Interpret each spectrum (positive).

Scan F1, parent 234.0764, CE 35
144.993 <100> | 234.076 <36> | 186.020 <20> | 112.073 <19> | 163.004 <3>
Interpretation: [M+Na]+ of C7H17NO4S; best candidate, uncertain: C[N+](C)(CCO)CCCS(=O)(=O)[O-]. Likely class: Organic sulfonic acids and derivatives. Estimated probability 0.52. Observed at 18.9 min.
Fragment ions: 112.073 C4H11NNaO+; 144.993 C3H6NaO3S+ (loss of C4H11NO); 234.076 C7H17NNaO4S+ (precursor)
Possible structures for C7H17NO4S [M+Na]+ (probability): C[N+](C)(CCO)CCCS(=O)(=O)[O-] (0.52); not listed (0.48)

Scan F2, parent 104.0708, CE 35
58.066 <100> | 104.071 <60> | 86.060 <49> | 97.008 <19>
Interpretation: Tentative composition C4H10NO2+. Estimated probability 0.84. Observed at 18.9 min.
Fragment ions: 58.066 C3H8N+ (loss of CH2O2); 86.060 C4H8NO+ (loss of H2O); 104.071 C4H10NO2+ (precursor)
Possible structures for C4H9NO2 [M+H]+ (probability): azetidin-1-ylmethanediol, OC(O)N1CCC1 (0.22); not listed (0.78)

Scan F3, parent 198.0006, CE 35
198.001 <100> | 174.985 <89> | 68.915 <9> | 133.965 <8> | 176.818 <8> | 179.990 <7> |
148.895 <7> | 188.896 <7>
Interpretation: Reads as inorganic or metal-containing ion. Estimated probability 0.80. Observed at 19.0 min.

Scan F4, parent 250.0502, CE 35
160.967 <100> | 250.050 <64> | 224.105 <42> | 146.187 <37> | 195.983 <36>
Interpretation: The ion is C7H17KNO4S+. This ion alone may not settle the call. Observed at 19.0 min.

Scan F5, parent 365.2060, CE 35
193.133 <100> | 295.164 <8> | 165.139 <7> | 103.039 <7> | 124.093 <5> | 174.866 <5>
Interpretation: Candidate ion formulas, none certain: C19H29N2O5+ (80% of fragment height). Top candidate: [M+H]+ of C19H28N2O5. Assuming C19H29N2O5+: fragment formulas: 295.164 C15H23N2O4+, 193.133 C11H17N2O+, 165.139 C10H17N2+, 103.039 C4H7O3+. Observed at 19.1 min.

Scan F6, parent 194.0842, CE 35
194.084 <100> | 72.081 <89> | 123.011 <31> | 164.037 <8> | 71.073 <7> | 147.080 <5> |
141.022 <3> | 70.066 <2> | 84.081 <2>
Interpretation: Tentative composition C7H16NO3S+. Estimated probability 0.77. Observed at 19.1 min.
Fragment ions: 72.081 C4H10N+; 123.011 C3H7O3S+ (loss of C4H9N); 164.037 C5H10NO3S+ (loss of C2H6); 194.084 C7H16NO3S+ (precursor)

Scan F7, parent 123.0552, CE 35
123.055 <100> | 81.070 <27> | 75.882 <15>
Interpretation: The ion is C6H7N2O+. A better scan would help confirm this. The spectrum may be mixed. Observed at 19.2 min.

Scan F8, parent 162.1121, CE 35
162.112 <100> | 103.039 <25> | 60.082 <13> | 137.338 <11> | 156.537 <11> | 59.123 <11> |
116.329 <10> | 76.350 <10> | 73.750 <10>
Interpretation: The ion is C7H16NO3+. A better scan would help confirm this. Observed at 19.2 min.

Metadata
Organism: Mus musculus
Acquired on: Thermo Q Exactive Orbitrap
Study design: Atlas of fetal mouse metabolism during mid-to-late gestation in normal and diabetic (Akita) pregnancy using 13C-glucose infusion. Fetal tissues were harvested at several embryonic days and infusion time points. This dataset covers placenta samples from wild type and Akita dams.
Run details: method: HILIC, polarity switching, 13C-glucose tracing; genotype: wild type; material: placenta; chromatography: HILIC; SeQuant ZIC-HILIC (150 x 2.1mm,5um)
Project: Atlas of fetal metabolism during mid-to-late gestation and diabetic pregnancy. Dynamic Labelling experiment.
